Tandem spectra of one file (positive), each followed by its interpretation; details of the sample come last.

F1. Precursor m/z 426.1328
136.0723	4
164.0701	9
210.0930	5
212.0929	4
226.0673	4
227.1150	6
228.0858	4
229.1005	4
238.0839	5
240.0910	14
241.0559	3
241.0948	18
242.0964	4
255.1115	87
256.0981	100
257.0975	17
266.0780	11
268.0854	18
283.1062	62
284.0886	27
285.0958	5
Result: Ranked ion formulas (unconfirmed): C18H24N3O7S+, score 0.16. Eluted at 2.9 min.

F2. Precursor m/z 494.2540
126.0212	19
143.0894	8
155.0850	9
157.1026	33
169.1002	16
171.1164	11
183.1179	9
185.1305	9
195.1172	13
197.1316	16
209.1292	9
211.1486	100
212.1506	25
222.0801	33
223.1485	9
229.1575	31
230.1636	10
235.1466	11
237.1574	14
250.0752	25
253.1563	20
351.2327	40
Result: Ion formula probably C26H40NO6S+. A better scan would help confirm this. Confidence 0.80. Eluted at 3.7 min.
Peak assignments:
253.1563 = C18H21O+
250.0752 = C9H16NO5S+
235.1466 = C18H19+
229.1575 = C16H21O+
223.1485 = C17H19+
222.0801 = C8H16NO4S+
211.1486 = C16H19+
197.1316 = C15H17+
195.1172 = C15H15+
185.1305 = C14H17+
171.1164 = C13H15+
169.1002 = C13H13+
157.1026 = C9H17S+
155.0850 = C12H11+
143.0894 = C8H15S+
126.0212 = C2H8NO3S+

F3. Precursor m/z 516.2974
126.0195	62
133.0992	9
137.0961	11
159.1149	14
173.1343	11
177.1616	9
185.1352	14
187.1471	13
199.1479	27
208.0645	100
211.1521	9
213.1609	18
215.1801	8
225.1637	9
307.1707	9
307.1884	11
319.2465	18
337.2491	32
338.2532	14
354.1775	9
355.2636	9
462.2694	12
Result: [M+H]+ of C26H45NO7S; a weak lead is Taurocholic acid, CC(CCC(=O)NCCS(=O)(=O)O)C1CCC2C3C(O)CC4CC(O)CCC4(C)C3CC(O)C12C or something close to it. Class: Steroids and steroid derivatives. Confidence 0.60. Eluted at 3.8 min.
Possible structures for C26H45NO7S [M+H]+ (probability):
CC(CCC(=O)NCCS(=O)(=O)O)C1CCC2C3(O)CCC4CC(O)CCC4(C)C3CC(O)C12C 0.07
taurohyocholic acid, CC(CCC(=O)NCCS(=O)(=O)O)C1CCC2C3C(O)C(O)C4CC(O)CCC4(C)C3CCC12C 0.06
CC(CCC(=O)NCCS(=O)(=O)O)C1C(O)CC2C3C(O)CC4CC(O)CCC4(C)C3CCC21C 0.04
Taurocholic acid, CC(CCC(=O)NCCS(=O)(=O)O)C1CCC2C3C(O)CC4CC(O)CCC4(C)C3CC(O)C12C 0.03
none of these 0.80
Peak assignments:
462.2694 = C26H40NO4S+
337.2491 = C24H33O+
307.1884 = C18H27O4+
307.1707 = C18H27O2S+
225.1637 = C17H21+
211.1521 = C13H23S+
208.0645 = C7H14NO4S+
199.1479 = C15H19+
187.1471 = C14H19+
185.1352 = C11H21S+
177.1616 = C13H21+
173.1343 = C10H21S+
159.1149 = C12H15+
137.0961 = C9H13O+
126.0195 = C5H4NO3+

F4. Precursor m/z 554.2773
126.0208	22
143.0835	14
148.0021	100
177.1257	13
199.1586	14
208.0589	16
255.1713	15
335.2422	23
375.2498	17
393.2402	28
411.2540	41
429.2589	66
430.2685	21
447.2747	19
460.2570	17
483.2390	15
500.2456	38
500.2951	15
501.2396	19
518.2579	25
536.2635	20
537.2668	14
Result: Ion formula probably C26H45NNaO8S+. Confidence 0.77. Eluted at 4.0 min.
Peak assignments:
536.2635 = C26H43NNaO7S+
429.2589 = C24H38NaO5+
126.0208 = C2H8NO3S+

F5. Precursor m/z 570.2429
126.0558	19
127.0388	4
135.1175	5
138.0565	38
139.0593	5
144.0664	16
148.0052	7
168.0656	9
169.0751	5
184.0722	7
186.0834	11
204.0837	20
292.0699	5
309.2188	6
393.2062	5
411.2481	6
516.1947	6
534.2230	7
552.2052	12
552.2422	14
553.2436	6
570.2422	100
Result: Ion formula probably C26H45KNO8S+. Another ion of the same compound would help confirm this. Confidence 0.70. Eluted at 4.0 min.
Peak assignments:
570.2422 = C26H45KNO8S+ (precursor)
552.2422 = C26H43KNO7S+
534.2230 = C26H41KNO6S+
204.0837 = C12H14NS+
184.0722 = C7H15KNO2+
168.0656 = C8H10NO3+
148.0052 = C4H6NO3S+
144.0664 = C6H10NO3+
138.0565 = C4H12NO2S+
135.1175 = C10H15+
127.0388 = C6H7O3+
126.0558 = C6H8NO2+

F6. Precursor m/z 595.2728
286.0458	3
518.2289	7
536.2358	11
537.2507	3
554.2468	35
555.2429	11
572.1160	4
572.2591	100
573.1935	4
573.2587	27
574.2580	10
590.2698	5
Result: Ion formula probably C29H48KO8S+. Another ion of the same compound would help confirm this. Some main peaks are unassigned, so the spectrum may be mixed. Eluted at 4.4 min.

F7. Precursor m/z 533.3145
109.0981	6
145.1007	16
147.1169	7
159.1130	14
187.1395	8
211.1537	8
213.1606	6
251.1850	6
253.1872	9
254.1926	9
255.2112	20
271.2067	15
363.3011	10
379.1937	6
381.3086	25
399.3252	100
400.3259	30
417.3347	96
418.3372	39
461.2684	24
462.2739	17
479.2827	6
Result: [M+H]+ of C27H48O8S; a weak lead is CC(CCCC(CO)CO)C1CCC2C3C(O)CC4CC(OS(=O)(=O)O)CCC4(C)C3CC(O)C12C or something close to it. Class: Steroids and steroid derivatives. Confidence 0.52. Eluted at 4.9 min.
Possible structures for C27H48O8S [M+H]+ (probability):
5b-Cyprinol sulfate, CC(CCCC(CO)COS(=O)(=O)O)C1CCC2C3C(O)CC4CC(O)CCC4(C)C3CC(O)C12C 0.25
CC(CCCC(CO)CO)C1CCC2C3C(O)CC4CC(OS(=O)(=O)O)CCC4(C)C3CC(O)C12C 0.09
CC(CO)C(CCC(C)C1CCC2C3C(O)CC4CC(O)CCC4(C)C3CC(O)C12C)OS(=O)(=O)O (in silico) 0.03
none of these 0.63
Peak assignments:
479.2827 = C27H43O5S+
461.2684 = C27H41O4S+
417.3347 = C24H49O3S+
399.3252 = C24H47O2S+
251.1850 = C12H27O5+
147.1169 = C11H15+
145.1007 = C11H13+

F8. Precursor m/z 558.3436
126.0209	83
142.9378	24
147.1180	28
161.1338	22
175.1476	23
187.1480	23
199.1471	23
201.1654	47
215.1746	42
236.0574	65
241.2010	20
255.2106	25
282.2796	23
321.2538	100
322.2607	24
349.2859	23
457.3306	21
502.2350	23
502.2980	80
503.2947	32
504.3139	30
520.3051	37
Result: C29H52NO7S+; most likely C29H51NO7S as [M+H]+. No structure assigned. Class: Steroids and steroid derivatives. Confidence 0.84. Eluted at 5.0 min.
Possible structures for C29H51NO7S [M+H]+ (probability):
CC(CCC(O)C(C)C(=O)NCCS(=O)(=O)O)C1CCC2C3C(O)CC4CC(O)CCC4(C)C3CCC12C (in silico) 0.14
CC(CCCC(C)C1CCC2C3C(O)CC4CC(O)CCC4(C)C3CC(O)C12C)C(=O)NCCS(=O)(=O)O 0.06
CC(CCCC(C)C1CCC2C3C(O)CC4CC(O)CC(O)C4(C)C3CCC12C)C(=O)NCCS(=O)(=O)O 0.03
none of these 0.77
Peak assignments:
504.3139 = C29H46NO4S+
349.2859 = C26H37+
322.2607 = C16H36NO5+
282.2796 = C18H36NO+
255.2106 = C19H27+
236.0574 = C8H14NO5S+
201.1654 = C12H25S+
199.1471 = C15H19+
187.1480 = C14H19+
175.1476 = C13H19+
161.1338 = C9H21S+
126.0209 = C2H8NO3S+

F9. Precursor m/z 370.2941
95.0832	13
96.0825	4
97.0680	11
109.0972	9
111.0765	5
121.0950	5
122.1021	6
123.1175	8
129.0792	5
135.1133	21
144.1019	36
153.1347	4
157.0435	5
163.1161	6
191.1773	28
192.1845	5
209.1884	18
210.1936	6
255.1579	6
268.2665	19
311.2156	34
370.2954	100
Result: Composition C21H40NO4+; not identified further. Eluted at 5.3 min.

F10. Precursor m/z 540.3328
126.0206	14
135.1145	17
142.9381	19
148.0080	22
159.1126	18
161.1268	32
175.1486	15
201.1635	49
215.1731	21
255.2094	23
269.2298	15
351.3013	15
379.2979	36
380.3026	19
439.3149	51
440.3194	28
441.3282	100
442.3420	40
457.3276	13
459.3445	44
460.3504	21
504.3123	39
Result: Ion formula probably C29H50NO6S+. Confidence 0.80. Eluted at 5.4 min.
Peak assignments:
504.3123 = C29H46NO4S+
459.3445 = C29H47O4+
457.3276 = C29H45O4+
440.3194 = C25H46NO3S+
380.3026 = C19H42NO6+
379.2979 = C27H39O+
351.3013 = C26H39+
269.2298 = C17H33S+
255.2094 = C19H27+
201.1635 = C15H21+
175.1486 = C13H19+
126.0206 = C2H8NO3S+

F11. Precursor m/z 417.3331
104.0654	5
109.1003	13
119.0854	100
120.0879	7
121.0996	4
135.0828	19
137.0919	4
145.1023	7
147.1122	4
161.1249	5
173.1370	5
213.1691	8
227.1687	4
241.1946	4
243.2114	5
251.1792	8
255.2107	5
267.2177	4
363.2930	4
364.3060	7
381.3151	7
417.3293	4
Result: Ion formula probably C27H45O3+. Confidence 0.84. Eluted at 5.4 min.
Possible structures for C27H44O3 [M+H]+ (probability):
Calcitriol, C=C1C(=CC=C2CCCC3(C)C2CCC3C(C)CCCC(C)(C)O)CC(O)CC1O 0.47
Secalciferol, C=C1CCC(O)CC1=CC=C1CCCC2(C)C1CCC2C(C)CCC(O)C(C)(C)O 0.09
none of these 0.44
Peak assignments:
381.3151 = C27H41O+
255.2107 = C19H27+
243.2114 = C18H27+
119.0854 = C9H11+
109.1003 = C8H13+

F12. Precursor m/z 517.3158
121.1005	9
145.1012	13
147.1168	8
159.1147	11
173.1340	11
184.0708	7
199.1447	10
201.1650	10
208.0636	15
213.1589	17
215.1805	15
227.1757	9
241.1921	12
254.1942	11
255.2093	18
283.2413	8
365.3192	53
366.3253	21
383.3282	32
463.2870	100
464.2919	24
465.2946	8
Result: C27H49O7S+; most likely C27H48O7S as [M+H]+. No structure assigned. Confidence 0.86. Eluted at 5.5 min.
Possible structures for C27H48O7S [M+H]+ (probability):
CC(CCCC(C)C1CCC2C3C(O)CC4CC(O)CCC4(C)C3CC(O)C12C)COS(=O)(=O)O (in silico) 0.13
none of these 0.87
Peak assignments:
463.2870 = C27H43O4S+
365.3192 = C24H45S+
283.2413 = C21H31+
255.2093 = C19H27+
241.1921 = C18H25+
173.1340 = C10H21S+
147.1168 = C11H15+
145.1012 = C11H13+
121.1005 = C9H13+

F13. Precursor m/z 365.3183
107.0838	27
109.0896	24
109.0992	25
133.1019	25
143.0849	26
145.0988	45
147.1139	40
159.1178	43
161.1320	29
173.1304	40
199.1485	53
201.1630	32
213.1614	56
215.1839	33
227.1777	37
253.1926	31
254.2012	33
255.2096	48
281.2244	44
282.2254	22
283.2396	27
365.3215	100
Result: Ion formula probably C27H41+. Confidence 0.79. Eluted at 5.5 min.
Peak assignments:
365.3215 = C27H41+ (precursor)
283.2396 = C21H31+
281.2244 = C21H29+
255.2096 = C19H27+
253.1926 = C19H25+
227.1777 = C17H23+
213.1614 = C16H21+
201.1630 = C15H21+
199.1485 = C15H19+
173.1304 = C13H17+
161.1320 = C12H17+
159.1178 = C12H15+
143.0849 = C11H11+
133.1019 = C10H13+
107.0838 = C8H11+

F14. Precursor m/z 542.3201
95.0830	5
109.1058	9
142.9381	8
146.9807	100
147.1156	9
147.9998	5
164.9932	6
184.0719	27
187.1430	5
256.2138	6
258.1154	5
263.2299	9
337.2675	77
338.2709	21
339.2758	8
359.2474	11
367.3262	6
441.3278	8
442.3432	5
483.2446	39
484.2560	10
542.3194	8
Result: Probably LPC 18:2, C26H50NO7P, as [M+Na]+. Confidence 0.76. Eluted at 5.7 min.
Peak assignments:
542.3194 = C26H50NNaO7P+ (precursor)
483.2446 = C23H41NaO7P+
147.1156 = C11H15+
146.9807 = C2H5NaO4P+

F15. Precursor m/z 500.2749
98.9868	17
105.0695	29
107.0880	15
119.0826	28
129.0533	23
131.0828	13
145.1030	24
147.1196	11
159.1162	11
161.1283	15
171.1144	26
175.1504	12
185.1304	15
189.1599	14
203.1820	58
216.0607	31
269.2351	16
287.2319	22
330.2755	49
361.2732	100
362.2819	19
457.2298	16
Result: A weak lead: LPE 18:2, C23H44NO7P, [M+Na]+. A better scan would help confirm this. Confidence 0.51. Eluted at 5.8 min.
Peak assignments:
457.2298 = C21H39NaO7P+
362.2819 = C19H41NO3P+
287.2319 = C18H32NaO+
159.1162 = C12H15+
105.0695 = C8H9+

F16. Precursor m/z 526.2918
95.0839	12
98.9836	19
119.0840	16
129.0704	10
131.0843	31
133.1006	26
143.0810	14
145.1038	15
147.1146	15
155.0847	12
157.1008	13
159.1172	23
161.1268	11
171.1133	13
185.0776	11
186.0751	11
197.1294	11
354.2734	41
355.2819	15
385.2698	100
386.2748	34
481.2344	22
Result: Composition C27H45NO7P+; not identified further. Class: Glycerophospholipids. Confidence 1.00. Eluted at 5.8 min.
Peak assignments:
481.2344 = C25H38O7P+
355.2819 = C21H39O4+
197.1294 = C8H22O3P+
186.0751 = C8H12NO4+
159.1172 = C12H15+
157.1008 = C12H13+
155.0847 = C12H11+
133.1006 = C10H13+
131.0843 = C10H11+
129.0704 = C10H9+
119.0840 = C9H11+
98.9836 = H4O4P+
95.0839 = C7H11+

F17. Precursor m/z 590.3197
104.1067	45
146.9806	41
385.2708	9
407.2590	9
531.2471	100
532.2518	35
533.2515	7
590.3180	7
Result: A weak lead: LPC 22:6, C30H50NO7P, [M+Na]+. Confidence 0.62. Eluted at 5.8 min.
Peak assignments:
590.3180 = C30H50NNaO7P+ (precursor)
531.2471 = C27H41NaO7P+
407.2590 = C27H35O3+
146.9806 = C2H5NaO4P+
104.1067 = C5H14NO+

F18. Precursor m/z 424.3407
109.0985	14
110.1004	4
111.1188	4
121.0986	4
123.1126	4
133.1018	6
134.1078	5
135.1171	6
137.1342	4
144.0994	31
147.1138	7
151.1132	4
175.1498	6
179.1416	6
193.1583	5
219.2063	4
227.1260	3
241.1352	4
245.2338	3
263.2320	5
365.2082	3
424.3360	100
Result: Small ions: 135.1171 C10H15+. Eluted at 5.9 min.

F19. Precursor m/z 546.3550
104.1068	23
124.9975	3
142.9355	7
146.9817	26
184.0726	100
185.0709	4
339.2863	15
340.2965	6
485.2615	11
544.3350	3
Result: A weak lead: LPC 20:3, C28H52NO7P, [M+H]+. Confidence 0.69. Eluted at 6.0 min.
Peak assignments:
339.2863 = C21H39O3+
184.0726 = C5H15NO4P+
104.1068 = C5H14NO+

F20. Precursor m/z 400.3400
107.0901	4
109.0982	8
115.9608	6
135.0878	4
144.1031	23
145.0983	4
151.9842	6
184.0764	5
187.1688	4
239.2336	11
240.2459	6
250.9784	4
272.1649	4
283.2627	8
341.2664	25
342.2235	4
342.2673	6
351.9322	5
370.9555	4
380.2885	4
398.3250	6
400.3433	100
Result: Composition C23H46NO4+; not identified further. Eluted at 6.1 min.

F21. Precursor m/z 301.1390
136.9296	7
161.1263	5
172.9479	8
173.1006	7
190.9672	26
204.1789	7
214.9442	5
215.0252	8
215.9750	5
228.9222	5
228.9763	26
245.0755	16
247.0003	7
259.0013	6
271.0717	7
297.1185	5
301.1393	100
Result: Ion formula probably C16H22NaO4+. A better scan would help confirm this. Eluted at 6.4 min.

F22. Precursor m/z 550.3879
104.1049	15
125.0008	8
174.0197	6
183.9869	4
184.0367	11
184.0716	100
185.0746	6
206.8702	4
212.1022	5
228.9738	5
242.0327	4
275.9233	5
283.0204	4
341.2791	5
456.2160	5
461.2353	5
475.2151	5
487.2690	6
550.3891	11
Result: [M+H]+ of LPC 20:1, C28H56NO7P. A better scan would help confirm this. Confidence 0.91. Eluted at 6.6 min.
Peak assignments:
550.3891 = C28H57NO7P+ (precursor)
212.1022 = C7H19NO4P+
184.0716 = C5H15NO4P+
184.0367 = C4H11NO5P+
125.0008 = C2H6O4P+

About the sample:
Source given for the study: animalia
Mass spectrometer: maXis
Preparation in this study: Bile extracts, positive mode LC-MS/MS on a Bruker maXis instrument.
Method: positive mode LC-MS/MS, maXis
Material: bile
Dataset: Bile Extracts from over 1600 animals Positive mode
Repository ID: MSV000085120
